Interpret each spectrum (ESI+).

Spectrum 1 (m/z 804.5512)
86.096 7 C5H12N+
125.000 6 C2H6O4P+
146.982 38
184.073 100 C5H15NO4P+
185.079 4
503.332 4 C30H48O4P+
603.533 9
604.539 5
621.481 4
625.513 12
626.520 6 C40H68NO4+
749.497 7
800.597 4
801.591 8
802.540 7
804.563 16 C46H79NO8P+ precursor
Interpretation: Likely the lipid PC 38:7 (C46H78NO8P, [M+H]+). This scan alone may not settle the call. (p = 0.83). Retention time: 11.3 min.

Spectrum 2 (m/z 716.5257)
98.107 8
146.100 11
147.120 8
155.069 7
184.076 32 C12H10NO+
263.242 10
284.123 7
289.852 7
295.096 8
297.277 7
325.202 9 C18H29O5+
337.165 7
385.261 7
489.388 7
575.504 100 C37H67O4+
576.505 29
604.190 7
693.986 7
713.263 7
713.350 12
714.901 7
716.524 17 C39H75NO8P+ precursor
Interpretation: Tentative composition C39H75NO8P+. (p = 0.86). Retention time: 11.3 min.

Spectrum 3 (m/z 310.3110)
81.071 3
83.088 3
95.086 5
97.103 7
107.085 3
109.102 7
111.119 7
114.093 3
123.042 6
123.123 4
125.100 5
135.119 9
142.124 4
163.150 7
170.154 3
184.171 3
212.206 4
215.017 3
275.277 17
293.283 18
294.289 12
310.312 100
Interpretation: Tentative composition C20H40NO+. Retention time: 11.1 min.

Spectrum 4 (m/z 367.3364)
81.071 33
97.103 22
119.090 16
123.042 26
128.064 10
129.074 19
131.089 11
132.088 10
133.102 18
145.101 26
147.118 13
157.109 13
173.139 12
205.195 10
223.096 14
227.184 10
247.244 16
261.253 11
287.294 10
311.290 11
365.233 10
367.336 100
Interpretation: Tentative composition C27H43+. Retention time: 11.2 min.

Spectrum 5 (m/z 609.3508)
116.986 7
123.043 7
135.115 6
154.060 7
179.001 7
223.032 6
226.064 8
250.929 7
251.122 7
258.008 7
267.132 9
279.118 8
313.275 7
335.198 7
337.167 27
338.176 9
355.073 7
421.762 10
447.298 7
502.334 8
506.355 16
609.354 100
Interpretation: Neutral losses: C6H10O5 to 447.298. Retention time: 11.3 min.

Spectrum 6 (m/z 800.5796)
86.099 4
124.999 7
184.074 100 C5H15NO4P+
185.076 6
798.647 4
800.583 22 C44H83NO9P+ precursor
Interpretation: A weak lead: PC 36:3;O, C44H82NO9P, [M+H]+. This scan alone may not settle the call. (p = 0.69). Retention time: 10.9 min.

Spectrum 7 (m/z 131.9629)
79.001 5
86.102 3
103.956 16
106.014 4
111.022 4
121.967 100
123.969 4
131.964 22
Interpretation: Reads as inorganic or metal-containing ion. (p = 0.80). Retention time: 11.0 min.

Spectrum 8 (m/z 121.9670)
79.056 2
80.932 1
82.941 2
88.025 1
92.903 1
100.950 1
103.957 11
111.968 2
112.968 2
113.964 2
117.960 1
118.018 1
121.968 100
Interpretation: Reads as inorganic or metal-containing ion. (p = 0.65). Retention time: 11.0 min.

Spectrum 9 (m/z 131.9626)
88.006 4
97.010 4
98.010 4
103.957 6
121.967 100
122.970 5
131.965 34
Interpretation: Reads as inorganic or metal-containing ion. (p = 0.80). Retention time: 11.2 min.

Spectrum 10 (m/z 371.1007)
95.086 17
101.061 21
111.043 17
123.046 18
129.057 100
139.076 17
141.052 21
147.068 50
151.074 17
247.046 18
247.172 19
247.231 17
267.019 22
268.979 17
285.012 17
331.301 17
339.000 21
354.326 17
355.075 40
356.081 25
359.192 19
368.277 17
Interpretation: Reads as siloxane background ion. This scan alone may not settle the call. (p = 0.93). Retention time: 11.0 min.

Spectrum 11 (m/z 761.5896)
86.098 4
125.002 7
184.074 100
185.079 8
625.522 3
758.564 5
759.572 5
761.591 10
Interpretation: Likely the lipid PC 34:1 (C42H82NO8P, [M+H]+). What was isolated is the M+1 isotope of that ion. (p = 0.85). Retention time: 11.2 min.

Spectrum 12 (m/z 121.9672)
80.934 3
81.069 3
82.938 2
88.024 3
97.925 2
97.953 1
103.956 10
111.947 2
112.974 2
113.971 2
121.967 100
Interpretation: Reads as inorganic or metal-containing ion. (p = 0.65). Retention time: 11.0 min.

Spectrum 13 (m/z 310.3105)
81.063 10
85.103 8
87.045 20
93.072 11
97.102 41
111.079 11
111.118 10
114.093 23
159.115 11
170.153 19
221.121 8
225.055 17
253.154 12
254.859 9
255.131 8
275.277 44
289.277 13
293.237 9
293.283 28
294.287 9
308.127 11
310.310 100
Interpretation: Tentative composition C20H40NO+. Retention time: 11.2 min.

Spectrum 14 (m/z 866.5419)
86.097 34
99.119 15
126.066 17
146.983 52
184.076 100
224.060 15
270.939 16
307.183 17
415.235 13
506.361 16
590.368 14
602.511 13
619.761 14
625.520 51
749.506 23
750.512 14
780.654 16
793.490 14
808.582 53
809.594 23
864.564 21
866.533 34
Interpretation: Not annotated. Retention time: 10.9 min.

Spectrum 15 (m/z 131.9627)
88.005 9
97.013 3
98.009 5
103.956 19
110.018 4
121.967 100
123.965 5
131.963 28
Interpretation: Reads as inorganic or metal-containing ion. (p = 0.80). Retention time: 11.0 min.

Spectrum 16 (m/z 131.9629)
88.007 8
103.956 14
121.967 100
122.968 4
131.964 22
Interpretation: Reads as inorganic or metal-containing ion. (p = 0.80). Retention time: 11.2 min.

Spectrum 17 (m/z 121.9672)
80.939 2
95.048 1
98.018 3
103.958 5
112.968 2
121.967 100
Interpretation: Reads as inorganic or metal-containing ion. (p = 0.65). Retention time: 11.0 min.

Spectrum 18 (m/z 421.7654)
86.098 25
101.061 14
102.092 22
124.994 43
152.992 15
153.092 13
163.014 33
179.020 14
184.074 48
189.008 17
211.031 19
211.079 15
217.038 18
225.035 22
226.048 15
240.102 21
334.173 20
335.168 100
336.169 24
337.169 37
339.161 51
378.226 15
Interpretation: No confident match or formula. Retention time: 10.9 min.

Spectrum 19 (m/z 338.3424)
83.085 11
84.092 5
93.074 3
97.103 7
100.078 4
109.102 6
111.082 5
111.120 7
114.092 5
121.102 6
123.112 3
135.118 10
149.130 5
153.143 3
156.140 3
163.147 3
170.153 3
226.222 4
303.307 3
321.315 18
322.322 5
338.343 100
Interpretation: Composition C22H44NO+; not identified further. This scan alone may not settle the call. Retention time: 10.9 min.

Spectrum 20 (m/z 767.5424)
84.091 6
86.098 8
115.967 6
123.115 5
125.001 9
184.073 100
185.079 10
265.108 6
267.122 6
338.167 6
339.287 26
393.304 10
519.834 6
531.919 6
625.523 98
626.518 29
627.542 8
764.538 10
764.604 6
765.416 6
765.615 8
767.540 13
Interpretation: Composition C43H77NO8P+; not identified further. Likely class: Glycerophospholipids. What was isolated is the M+1 isotope of that ion. (p = 0.92). Retention time: 11.1 min.

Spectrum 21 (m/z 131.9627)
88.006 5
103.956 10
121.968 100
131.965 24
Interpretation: Reads as inorganic or metal-containing ion. (p = 0.80). Retention time: 11.3 min.

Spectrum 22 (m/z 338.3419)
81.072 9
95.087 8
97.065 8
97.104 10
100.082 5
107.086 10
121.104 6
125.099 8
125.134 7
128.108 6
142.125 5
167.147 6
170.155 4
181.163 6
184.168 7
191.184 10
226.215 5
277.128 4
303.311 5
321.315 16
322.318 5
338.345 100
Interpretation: A weak lead: FA 22:1 amide, C22H43NO, [M+H]+. Retention time: 10.9 min.

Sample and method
Sample origin: Mus musculus
Acquired on: maXis 4G
This injection: dose: 10x dilution; extract: methanol; setting: specific-pathogen-free; material: portal vein blood plasma
Study: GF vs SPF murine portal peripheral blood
